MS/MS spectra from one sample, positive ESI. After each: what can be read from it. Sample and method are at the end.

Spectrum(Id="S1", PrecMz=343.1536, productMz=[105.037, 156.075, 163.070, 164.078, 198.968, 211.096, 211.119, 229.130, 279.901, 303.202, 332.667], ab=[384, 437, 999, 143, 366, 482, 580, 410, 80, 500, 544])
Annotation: Tentative composition C20H23O5+. Some main peaks are unassigned, so the spectrum may be mixed. It comes off at 1.3 min.

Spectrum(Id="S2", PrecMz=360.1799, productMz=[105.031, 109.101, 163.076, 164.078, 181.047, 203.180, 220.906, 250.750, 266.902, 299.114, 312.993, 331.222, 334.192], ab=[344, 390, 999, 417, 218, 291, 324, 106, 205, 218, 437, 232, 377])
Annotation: Tentative composition C20H26NO5+. A better scan would help confirm this. Some main peaks are unassigned, so the spectrum may be mixed. It comes off at 1.5 min.

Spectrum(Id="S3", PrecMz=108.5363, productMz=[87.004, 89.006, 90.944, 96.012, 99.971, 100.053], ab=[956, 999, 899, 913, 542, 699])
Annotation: Reads as inorganic or metal-containing ion. A better scan would help confirm this. It comes off at 1.6 min.

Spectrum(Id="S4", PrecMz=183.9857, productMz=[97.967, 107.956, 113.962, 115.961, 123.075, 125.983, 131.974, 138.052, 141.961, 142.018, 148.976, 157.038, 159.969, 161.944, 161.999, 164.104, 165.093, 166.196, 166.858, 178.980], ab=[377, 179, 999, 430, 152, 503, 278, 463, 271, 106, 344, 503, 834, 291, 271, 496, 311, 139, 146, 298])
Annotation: Reads as inorganic or metal-containing ion. A better scan would help confirm this. It comes off at 1.5 min.

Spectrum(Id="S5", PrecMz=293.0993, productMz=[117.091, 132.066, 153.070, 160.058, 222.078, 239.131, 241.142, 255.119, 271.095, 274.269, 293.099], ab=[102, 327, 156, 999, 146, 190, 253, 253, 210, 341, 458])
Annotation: Tentative composition C10H17N2O8+. It comes off at 1.4 min.

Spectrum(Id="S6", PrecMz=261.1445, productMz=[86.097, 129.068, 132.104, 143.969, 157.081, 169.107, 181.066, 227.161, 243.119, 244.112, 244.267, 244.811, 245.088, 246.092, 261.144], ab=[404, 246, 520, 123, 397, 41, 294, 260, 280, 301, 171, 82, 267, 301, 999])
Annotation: Composition C11H21N2O5+; not identified further. A better scan would help confirm this. Some main peaks are unassigned, so the spectrum may be mixed. It comes off at 1.5 min.

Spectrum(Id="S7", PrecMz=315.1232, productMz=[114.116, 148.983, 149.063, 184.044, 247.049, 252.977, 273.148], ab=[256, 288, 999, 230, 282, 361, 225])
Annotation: Tentative composition C18H19O5+. A better scan would help confirm this. Some main peaks are unassigned, so the spectrum may be mixed. It comes off at 1.4 min.

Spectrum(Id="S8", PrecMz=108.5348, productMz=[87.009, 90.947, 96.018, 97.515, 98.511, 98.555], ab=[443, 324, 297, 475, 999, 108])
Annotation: Reads as inorganic or metal-containing ion. A better scan would help confirm this. It comes off at 1.4 min.

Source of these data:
Organism: Homo sapiens
Instrument: maXis
Run details: material: skin swab, Face; treatment: personal products resumed; method: C18 positive ESI, maXis Q-TOF; clinical group: healthy; time: week 9
Data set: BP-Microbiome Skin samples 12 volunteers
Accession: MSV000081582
